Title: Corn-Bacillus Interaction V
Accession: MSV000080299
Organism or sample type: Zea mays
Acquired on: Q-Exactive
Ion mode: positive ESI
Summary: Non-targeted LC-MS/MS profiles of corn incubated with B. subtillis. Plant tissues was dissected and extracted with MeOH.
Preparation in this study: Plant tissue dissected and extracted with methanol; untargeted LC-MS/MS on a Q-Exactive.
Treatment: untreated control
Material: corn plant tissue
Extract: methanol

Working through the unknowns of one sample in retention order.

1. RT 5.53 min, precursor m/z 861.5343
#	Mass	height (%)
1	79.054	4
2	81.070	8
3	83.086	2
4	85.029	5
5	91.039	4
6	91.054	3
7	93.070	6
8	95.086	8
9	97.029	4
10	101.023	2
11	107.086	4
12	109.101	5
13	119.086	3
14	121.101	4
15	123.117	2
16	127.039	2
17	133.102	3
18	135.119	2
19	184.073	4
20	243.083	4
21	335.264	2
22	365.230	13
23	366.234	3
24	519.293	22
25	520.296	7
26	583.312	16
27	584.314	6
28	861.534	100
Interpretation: C46H78NaO13+; most likely C46H78O13 as [M+Na]+. No structure assigned.
Peak assignments: 79.054 C6H7+; 81.070 C6H9+; 83.086 C6H11+; 85.029 C4H5O2+; 91.039 C3H7O3+; 91.054 C7H7+; 93.070 C7H9+; 95.086 C7H11+; 97.029 C5H5O2+; 101.023 C4H5O3+; 107.086 C8H11+; 109.101 C8H13+; 119.086 C9H11+; 121.101 C9H13+; 123.117 C9H15+; 127.039 C6H7O3+; 133.102 C10H13+; 184.073 C9H12O4+•; 243.083 C9H16NaO6+; 365.230 C19H34NaO5+; 583.312 C30H47O11+; 861.534 precursor

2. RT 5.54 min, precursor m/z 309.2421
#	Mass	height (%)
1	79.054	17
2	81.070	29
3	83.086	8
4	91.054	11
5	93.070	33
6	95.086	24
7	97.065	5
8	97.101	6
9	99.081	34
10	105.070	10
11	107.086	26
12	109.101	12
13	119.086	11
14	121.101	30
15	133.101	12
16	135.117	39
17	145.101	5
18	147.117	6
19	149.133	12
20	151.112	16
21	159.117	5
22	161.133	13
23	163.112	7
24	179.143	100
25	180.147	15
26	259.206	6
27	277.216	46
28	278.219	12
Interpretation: Tentatively the lipid FA 18:3;O methyl ester (C19H32O3, [M+H]+).
Peak assignments: 79.054 C6H7+; 81.070 C6H9+; 83.086 C6H11+; 91.054 C7H7+; 93.070 C7H9+; 95.086 C7H11+; 97.065 C6H9O+; 97.101 C7H13+; 99.081 C6H11O+; 105.070 C8H9+; 107.086 C8H11+; 109.101 C8H13+; 119.086 C9H11+; 121.101 C9H13+; 133.101 C10H13+; 135.117 C10H15+; 145.101 C11H13+; 147.117 C11H15+; 149.133 C11H17+; 151.112 C10H15O+; 159.117 C12H15+; 161.133 C12H17+; 163.112 C11H15O+; 179.143 C12H19O+; 259.206 C18H27O+ loss of CH6O2; 277.216 C18H29O2+ loss of CH4O

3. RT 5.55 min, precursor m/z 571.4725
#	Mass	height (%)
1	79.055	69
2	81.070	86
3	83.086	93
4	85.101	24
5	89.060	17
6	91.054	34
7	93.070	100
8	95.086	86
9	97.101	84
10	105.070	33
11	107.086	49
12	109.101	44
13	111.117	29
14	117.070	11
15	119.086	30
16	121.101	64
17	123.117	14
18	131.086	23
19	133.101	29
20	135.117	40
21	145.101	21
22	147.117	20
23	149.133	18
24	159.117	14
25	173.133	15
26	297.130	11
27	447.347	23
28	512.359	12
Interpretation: Best ion formula, uncertain: C37H63O4+.
Peak assignments: 79.055 C6H7+; 81.070 C6H9+; 83.086 C6H11+; 85.101 C6H13+; 91.054 C7H7+; 93.070 C7H9+; 95.086 C7H11+; 97.101 C7H13+; 105.070 C8H9+; 107.086 C8H11+; 109.101 C8H13+; 111.117 C8H15+; 117.070 C9H9+; 119.086 C9H11+; 121.101 C9H13+; 123.117 C9H15+; 131.086 C10H11+; 133.101 C10H13+; 135.117 C10H15+; 145.101 C11H13+; 147.117 C11H15+; 149.133 C11H17+; 159.117 C12H15+; 173.133 C13H17+; 447.347 C28H47O4+

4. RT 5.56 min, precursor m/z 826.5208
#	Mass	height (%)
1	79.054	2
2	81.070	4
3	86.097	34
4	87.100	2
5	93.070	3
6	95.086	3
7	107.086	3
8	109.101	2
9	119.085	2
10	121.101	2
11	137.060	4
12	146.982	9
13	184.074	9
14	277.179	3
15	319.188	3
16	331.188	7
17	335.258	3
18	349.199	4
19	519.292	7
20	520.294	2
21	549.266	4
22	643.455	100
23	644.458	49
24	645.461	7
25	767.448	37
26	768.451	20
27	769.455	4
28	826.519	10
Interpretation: C42H78NNaO11P+; most likely C42H78NO11P as [M+Na]+. No structure assigned.
Peak assignments: 86.097 C5H12N+; 137.060 C8H9O2+; 146.982 C2H5NaO4P+; 349.199 C18H30NaO5+; 767.448 C39H69NaO11P+ loss of C3H9N; 826.519 precursor
Possible structures for C42H78NO11P [M+Na]+ (probability): CCCCCCCCCCCCCCCC(=O)OCC(COP(=O)([O-])OCC[N+](C)(C)C)OC(=O)CC=CCC1C(O)CC(O)C1C=CC(O)CCCCC (15%); CCCCCCCCCCCCCCCC(=O)OC(COC(=O)CC=CCC1C(O)CC(O)C1C=CC(O)CCCCC)COP(=O)([O-])OCC[N+](C)(C)C (5%); something else (80%)

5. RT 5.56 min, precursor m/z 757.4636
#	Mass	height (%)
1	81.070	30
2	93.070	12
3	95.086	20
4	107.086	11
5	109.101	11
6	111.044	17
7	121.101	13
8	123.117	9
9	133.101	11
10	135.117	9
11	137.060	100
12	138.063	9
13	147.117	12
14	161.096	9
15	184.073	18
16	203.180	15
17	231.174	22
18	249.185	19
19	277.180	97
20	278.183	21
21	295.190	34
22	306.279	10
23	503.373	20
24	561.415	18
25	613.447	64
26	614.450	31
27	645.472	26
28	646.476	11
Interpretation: Fragments with one fitting formula: 147.117 C11H15+, 135.117 C10H15+, 133.101 C10H13+, 123.117 C9H15+, 121.101 C9H13+, 111.044 C6H7O2+, 109.101 C8H13+, 107.086 C8H11+, 95.086 C7H11+, 93.070 C7H9+, 81.070 C6H9+. Formula candidates: C42H65N2O10+, score 0.18. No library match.

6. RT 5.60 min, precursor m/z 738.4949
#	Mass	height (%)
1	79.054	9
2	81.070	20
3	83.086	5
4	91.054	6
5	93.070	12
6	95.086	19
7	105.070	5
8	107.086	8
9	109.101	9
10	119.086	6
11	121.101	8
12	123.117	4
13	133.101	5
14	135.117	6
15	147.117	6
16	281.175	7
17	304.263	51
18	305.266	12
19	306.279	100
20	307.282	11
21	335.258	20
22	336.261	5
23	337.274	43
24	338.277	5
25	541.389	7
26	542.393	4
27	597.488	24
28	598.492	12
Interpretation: Fragments with one fitting formula: 147.117 C11H15+, 135.117 C10H15+, 133.101 C10H13+, 121.101 C9H13+, 119.086 C9H11+, 109.101 C8H13+, 107.086 C8H11+, 95.086 C7H11+, 93.070 C7H9+, 91.054 C7H7+, 83.086 C6H11+, 81.070 C6H9+, 79.054 C6H7+. Formula: undetermined. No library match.

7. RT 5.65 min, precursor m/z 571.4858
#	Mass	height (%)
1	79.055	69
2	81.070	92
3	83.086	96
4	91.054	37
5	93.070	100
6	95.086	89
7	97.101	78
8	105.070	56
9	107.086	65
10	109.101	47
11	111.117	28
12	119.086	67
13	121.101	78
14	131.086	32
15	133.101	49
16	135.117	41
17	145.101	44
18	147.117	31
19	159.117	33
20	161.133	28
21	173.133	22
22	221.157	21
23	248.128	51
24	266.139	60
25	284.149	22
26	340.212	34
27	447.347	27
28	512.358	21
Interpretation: Fragments with one fitting formula: 173.133 C13H17+, 161.133 C12H17+, 159.117 C12H15+, 147.117 C11H15+, 145.101 C11H13+, 135.117 C10H15+, 133.101 C10H13+, 131.086 C10H11+, 121.101 C9H13+, 119.086 C9H11+, 111.117 C8H15+, 109.101 C8H13+, 107.086 C8H11+, 105.070 C8H9+, 97.101 C7H13+, 95.086 C7H11+, 93.070 C7H9+, 91.054 C7H7+, 83.086 C6H11+, 81.070 C6H9+, 79.055 C6H7+. Formula candidates: C41H63O+, score 0.10. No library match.

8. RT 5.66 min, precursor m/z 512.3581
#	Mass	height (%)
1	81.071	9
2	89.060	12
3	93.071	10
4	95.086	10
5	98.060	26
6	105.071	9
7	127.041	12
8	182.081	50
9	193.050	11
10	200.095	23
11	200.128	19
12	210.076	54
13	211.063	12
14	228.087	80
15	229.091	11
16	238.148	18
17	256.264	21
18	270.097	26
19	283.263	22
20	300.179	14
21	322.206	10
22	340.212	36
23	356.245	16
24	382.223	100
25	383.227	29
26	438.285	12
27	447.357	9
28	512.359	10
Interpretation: C28H50NO7+; most likely C28H49NO7 as [M+H]+. No structure assigned. A better scan would help confirm this.
Peak assignments: 81.071 C6H9+; 93.071 C7H9+; 95.086 C7H11+; 98.060 C5H8NO+; 105.071 C8H9+; 182.081 C9H12NO3+; 193.050 C10H9O4+; 200.128 C10H18NO3+; 210.076 C10H12NO4+; 211.063 C13H9NO2+•; 228.087 C10H14NO5+; 256.264 C16H34NO+; 270.097 C12H16NO6+; 283.263 C18H35O2+; 300.179 C15H26NO5+; 340.212 C18H30NO5+; 356.245 C19H34NO5+; 382.223 C20H32NO6+; 438.285 C24H40NO6+ loss of C4H10O; 512.359 precursor

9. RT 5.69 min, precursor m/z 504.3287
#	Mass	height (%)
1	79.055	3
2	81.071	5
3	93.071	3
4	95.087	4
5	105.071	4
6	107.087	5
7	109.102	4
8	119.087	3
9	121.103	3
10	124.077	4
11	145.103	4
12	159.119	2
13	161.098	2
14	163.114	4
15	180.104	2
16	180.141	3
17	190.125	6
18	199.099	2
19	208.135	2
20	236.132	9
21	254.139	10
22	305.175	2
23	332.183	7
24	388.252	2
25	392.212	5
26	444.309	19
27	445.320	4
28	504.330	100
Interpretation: Best ion formula, uncertain: C27H47NNaO6+.

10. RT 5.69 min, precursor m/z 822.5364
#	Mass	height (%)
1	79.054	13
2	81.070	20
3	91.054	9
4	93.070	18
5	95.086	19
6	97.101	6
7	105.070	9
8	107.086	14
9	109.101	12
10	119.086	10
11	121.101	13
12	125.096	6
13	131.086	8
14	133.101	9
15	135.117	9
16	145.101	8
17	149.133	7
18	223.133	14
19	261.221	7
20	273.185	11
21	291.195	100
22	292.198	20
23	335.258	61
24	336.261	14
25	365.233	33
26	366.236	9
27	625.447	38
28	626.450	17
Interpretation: C45H76NO12+; most likely C45H72O12 as [M+NH4]+. No structure assigned.
Peak assignments: 79.054 C6H7+; 81.070 C6H9+; 91.054 C7H7+; 93.070 C7H9+; 95.086 C7H11+; 97.101 C7H13+; 105.070 C8H9+; 107.086 C8H11+; 109.101 C8H13+; 119.086 C9H11+; 121.101 C9H13+; 125.096 C8H13O+; 131.086 C10H11+; 133.101 C10H13+; 135.117 C10H15+; 145.101 C11H13+; 149.133 C11H17+; 223.133 C13H19O3+; 261.221 C18H29O+; 273.185 C18H25O2+; 291.195 C18H27O3+; 335.258 C21H35O3+; 365.233 C21H33O5+; 625.447 C39H61O6+

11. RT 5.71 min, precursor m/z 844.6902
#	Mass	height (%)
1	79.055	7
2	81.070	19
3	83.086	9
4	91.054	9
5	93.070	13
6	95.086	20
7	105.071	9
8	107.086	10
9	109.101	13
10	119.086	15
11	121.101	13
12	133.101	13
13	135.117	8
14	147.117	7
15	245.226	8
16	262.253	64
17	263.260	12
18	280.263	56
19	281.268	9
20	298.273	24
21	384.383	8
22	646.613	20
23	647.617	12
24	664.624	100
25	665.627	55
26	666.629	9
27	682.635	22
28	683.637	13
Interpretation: Tentatively the lipid HexCer 42:1;O4 (C48H93NO10, [M+H]+).
Peak assignments: 79.055 C6H7+; 81.070 C6H9+; 83.086 C6H11+; 91.054 C7H7+; 93.070 C7H9+; 95.086 C7H11+; 107.086 C8H11+; 109.101 C8H13+; 119.086 C9H11+; 121.101 C9H13+; 133.101 C10H13+; 135.117 C10H15+; 147.117 C11H15+; 245.226 C18H29+; 262.253 C18H32N+; 280.263 C18H34NO+; 298.273 C18H36NO2+; 384.383 C24H50NO2+; 646.613 C42H80NO3+; 664.624 C42H82NO4+; 682.635 C42H84NO5+; 683.637 C46H83O3+

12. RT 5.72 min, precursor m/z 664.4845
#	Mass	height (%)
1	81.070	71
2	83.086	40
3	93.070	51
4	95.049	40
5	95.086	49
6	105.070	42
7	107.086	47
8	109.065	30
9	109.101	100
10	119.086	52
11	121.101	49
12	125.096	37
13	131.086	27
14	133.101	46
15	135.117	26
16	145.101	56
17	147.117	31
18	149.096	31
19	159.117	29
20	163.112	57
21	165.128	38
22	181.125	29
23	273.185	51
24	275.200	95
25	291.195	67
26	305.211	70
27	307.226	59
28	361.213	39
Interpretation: Fragments with one fitting formula: 165.128 C11H17O+, 163.112 C11H15O+, 159.117 C12H15+, 149.096 C10H13O+, 147.117 C11H15+, 145.101 C11H13+, 135.117 C10H15+, 133.101 C10H13+, 131.086 C10H11+, 125.096 C8H13O+, 121.101 C9H13+, 119.086 C9H11+, 109.101 C8H13+, 109.065 C7H9O+, 107.086 C8H11+, 105.070 C8H9+, 95.086 C7H11+, 95.049 C6H7O+, 93.070 C7H9+, 83.086 C6H11+, 81.070 C6H9+. Formula candidates: C42H67NO3P+, score 0.24. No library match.

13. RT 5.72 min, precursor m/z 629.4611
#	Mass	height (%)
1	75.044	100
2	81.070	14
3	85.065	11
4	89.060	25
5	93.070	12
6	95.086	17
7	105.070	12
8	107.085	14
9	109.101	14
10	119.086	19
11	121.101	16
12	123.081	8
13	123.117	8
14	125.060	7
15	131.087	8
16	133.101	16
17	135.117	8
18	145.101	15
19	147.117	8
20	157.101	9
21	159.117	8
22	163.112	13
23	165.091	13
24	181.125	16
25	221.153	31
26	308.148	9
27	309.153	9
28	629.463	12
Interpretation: Fragments with one fitting formula: 163.112 C11H15O+, 159.117 C12H15+, 157.101 C12H13+, 147.117 C11H15+, 145.101 C11H13+, 135.117 C10H15+, 133.101 C10H13+, 125.060 C7H9O2+, 123.117 C9H15+, 123.081 C8H11O+, 121.101 C9H13+, 119.086 C9H11+, 109.101 C8H13+, 107.085 C8H11+, 105.070 C8H9+, 95.086 C7H11+, 93.070 C7H9+, 89.060 C4H9O2+, 85.065 C5H9O+, 81.070 C6H9+, 75.044 C3H7O2+. Formula candidates: C35H65O9+, score 0.45. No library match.

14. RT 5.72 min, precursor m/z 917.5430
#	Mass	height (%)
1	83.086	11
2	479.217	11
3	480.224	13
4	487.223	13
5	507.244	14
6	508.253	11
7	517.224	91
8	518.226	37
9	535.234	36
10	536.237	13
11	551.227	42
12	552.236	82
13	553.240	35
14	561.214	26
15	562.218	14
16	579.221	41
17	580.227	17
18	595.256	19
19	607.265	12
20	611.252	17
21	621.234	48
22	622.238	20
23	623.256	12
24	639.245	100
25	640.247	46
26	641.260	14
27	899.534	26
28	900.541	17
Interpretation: C55H73N4O8+; most likely C55H72N4O8 as [M+H]+. No structure assigned. Likely class: Tetrapyrroles and derivatives.
Peak assignments: 83.086 C6H11+; 479.217 C27H31N2O6+; 487.223 C29H31N2O5+; 561.214 C33H29N4O5+; 562.218 C30H32N3O8+; 595.256 C34H35N4O6+; 611.252 C34H35N4O7+; 621.234 C35H33N4O7+; 639.245 C35H35N4O8+; 641.260 C35H37N4O8+; 899.534 C55H71N4O7+ loss of H2O; 900.541 C55H72N4O7+•
Possible structures for C55H72N4O8 [M+H]+ (probability): C=CC1=C(C)C2=NC1=CC1=NC(=C(CC)C1=CO)C=C1N=C3C(=C1C)C(=O)OC(O)(C(=O)OC)C3=C1NC(=C2)C(C)C1CCC(=O)OCC=C(C)CCCC(C)CCCC(C)CCCC(C)C (30%); something else (70%)

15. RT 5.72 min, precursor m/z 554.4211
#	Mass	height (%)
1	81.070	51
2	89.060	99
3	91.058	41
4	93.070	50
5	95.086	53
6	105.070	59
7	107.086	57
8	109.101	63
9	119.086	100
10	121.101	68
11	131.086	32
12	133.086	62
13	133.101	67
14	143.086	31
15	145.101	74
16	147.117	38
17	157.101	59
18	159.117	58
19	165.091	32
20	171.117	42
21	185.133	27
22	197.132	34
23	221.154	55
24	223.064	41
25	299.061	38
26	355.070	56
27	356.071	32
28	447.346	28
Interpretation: Best ion formula, uncertain: C35H56NO4+. A better scan would help confirm this.
Peak assignments: 81.070 C6H9+; 93.070 C7H9+; 95.086 C7H11+; 105.070 C8H9+; 107.086 C8H11+; 109.101 C8H13+; 119.086 C9H11+; 121.101 C9H13+; 131.086 C10H11+; 133.101 C10H13+; 143.086 C11H11+; 145.101 C11H13+; 147.117 C11H15+; 157.101 C12H13+; 159.117 C12H15+; 165.091 C10H13O2+; 171.117 C13H15+; 185.133 C14H17+; 197.132 C15H17+; 221.154 C14H21O2+; 223.064 C14H9NO2+•; 447.346 C28H47O4+

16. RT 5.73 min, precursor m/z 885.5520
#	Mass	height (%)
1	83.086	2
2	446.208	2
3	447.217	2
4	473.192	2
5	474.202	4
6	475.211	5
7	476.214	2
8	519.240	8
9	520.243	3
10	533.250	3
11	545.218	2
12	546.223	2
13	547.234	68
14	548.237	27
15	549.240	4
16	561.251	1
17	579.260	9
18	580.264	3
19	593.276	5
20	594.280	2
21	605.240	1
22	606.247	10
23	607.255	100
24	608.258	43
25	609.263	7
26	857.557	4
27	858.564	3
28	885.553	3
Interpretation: C55H73N4O6+; most likely C55H72N4O6 as [M+H]+. No structure assigned.
Peak assignments: 519.240 C32H31N4O3+; 547.234 C33H31N4O4+; 579.260 C34H35N4O5+; 593.276 C35H37N4O5+; 606.247 C35H34N4O6+•; 607.255 C35H35N4O6+; 857.557 C54H73N4O5+ loss of CO; 885.553 precursor
Possible structures for C55H72N4O6 [M+H]+ (probability): C=CC1=C(C)C2=NC1=CC1=NC(=C(CC)C1=CO)C=c1[nH]c3c(c1C)C(=O)C(C(=O)OC)C=3C1=NC(=C2)C(C)C1CCC(=O)OCC=C(C)CCCC(C)CCCC(C)CCCC(C)C (30%); C=CC1=C(C)C2=NC1=CC1=NC(=CC3=NC4=C(C5=NC(=C2)C(C)C5CCC(=O)OCC=C(C)CCCC(C)CCCC(C)CCCC(C)C)C(O)(C(=O)OC)C(=O)C4=C3C)C(CC)=C1C (7%); C=CC1=C2C=C3N=C(C=c4[nH]c5c(c4C)C(=O)C(C(=O)OC)C=5C4=NC(=CC(=N2)C1=CO)C(C)C4CCC(=O)OCC=C(C)CCCC(C)CCCC(C)CCCC(C)C)C(CC)=C3C (4%); something else (59%)

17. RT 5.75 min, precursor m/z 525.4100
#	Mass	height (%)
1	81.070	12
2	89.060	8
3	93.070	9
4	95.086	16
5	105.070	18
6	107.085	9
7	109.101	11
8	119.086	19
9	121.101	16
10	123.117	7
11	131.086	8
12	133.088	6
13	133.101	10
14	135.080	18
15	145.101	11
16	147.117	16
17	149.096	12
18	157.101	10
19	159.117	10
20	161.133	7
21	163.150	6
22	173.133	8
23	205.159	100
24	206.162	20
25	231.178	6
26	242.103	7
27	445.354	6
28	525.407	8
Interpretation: Fragments with one fitting formula: 173.133 C13H17+, 161.133 C12H17+, 159.117 C12H15+, 157.101 C12H13+, 147.117 C11H15+, 145.101 C11H13+, 135.080 C9H11O+, 133.101 C10H13+, 131.086 C10H11+, 123.117 C9H15+, 121.101 C9H13+, 119.086 C9H11+, 109.101 C8H13+, 107.085 C8H11+, 105.070 C8H9+, 95.086 C7H11+, 93.070 C7H9+, 89.060 C4H9O2+, 81.070 C6H9+. Formula candidates: C26H57N2O8+, score 0.15. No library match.

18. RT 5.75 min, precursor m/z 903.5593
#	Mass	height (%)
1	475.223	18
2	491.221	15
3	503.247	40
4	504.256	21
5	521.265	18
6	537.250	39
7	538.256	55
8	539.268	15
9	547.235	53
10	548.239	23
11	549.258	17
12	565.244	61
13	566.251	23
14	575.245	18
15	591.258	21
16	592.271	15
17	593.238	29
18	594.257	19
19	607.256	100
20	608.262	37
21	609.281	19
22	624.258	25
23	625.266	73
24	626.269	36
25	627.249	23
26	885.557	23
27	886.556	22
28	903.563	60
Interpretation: Best ion formula, uncertain: C55H75N4O7+. A better scan would help confirm this.
Peak assignments: 475.223 C28H31N2O5+; 491.221 C33H31O4+; 503.247 C34H33NO3+•; 504.256 C25H36N4O7+•; 521.265 C30H37N2O6+; 537.250 C32H33N4O4+; 538.256 C29H36N3O7+; 547.235 C33H31N4O4+; 549.258 C31H37N2O7+; 565.244 C33H33N4O5+; 566.251 C33H34N4O5+•; 575.245 C37H35O6+; 591.258 C35H35N4O5+; 592.271 C37H38NO6+; 593.238 C34H33N4O6+; 607.256 C35H35N4O6+; 609.281 C36H39N3O6+•; 624.258 C35H36N4O7+•; 625.266 C35H37N4O7+; 885.557 C55H73N4O6+ loss of H2O; 903.563 precursor
Possible structures for C55H74N4O7 [M+H]+ (probability): C=Cc1c(C)c2cc3nc(c4c5nc(cc6[nH]c(cc1[nH]2)c(C)c6CC)C(C)=C5C(=O)OC4(O)C(=O)OC)C(CCC(=O)OCC=C(C)CCCC(C)CCCC(C)CCCC(C)C)C3C (7%); CCC1=C(C)C2=NC1=CC1=C(C)C3=C(O)C(O)(C(=O)OC)C(=C4NC(=CC5=NC(=C2)C(C(C)=O)=C5C)C(C)C4CCC(=O)OCC=C(C)CCCC(C)CCCC(C)CCCC(C)C)C3=N1 (4%); something else (89%)

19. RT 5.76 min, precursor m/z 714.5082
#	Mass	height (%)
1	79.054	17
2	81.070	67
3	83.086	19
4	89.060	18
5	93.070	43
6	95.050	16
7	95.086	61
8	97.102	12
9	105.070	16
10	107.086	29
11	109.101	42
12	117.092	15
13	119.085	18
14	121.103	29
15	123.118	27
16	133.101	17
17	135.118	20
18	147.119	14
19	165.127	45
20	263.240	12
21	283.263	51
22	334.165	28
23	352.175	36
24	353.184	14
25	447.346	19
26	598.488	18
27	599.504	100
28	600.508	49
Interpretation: Best ion formula, uncertain: C39H73NO8P+.
Peak assignments: 79.054 C6H7+; 81.070 C6H9+; 83.086 C6H11+; 93.070 C7H9+; 95.050 C6H7O+; 95.086 C7H11+; 97.102 C7H13+; 105.070 C8H9+; 107.086 C8H11+; 109.101 C8H13+; 119.085 C9H11+; 133.101 C10H13+; 165.127 C11H17O+; 283.263 C18H35O2+; 334.165 C18H24NO5+; 447.346 C28H47O4+
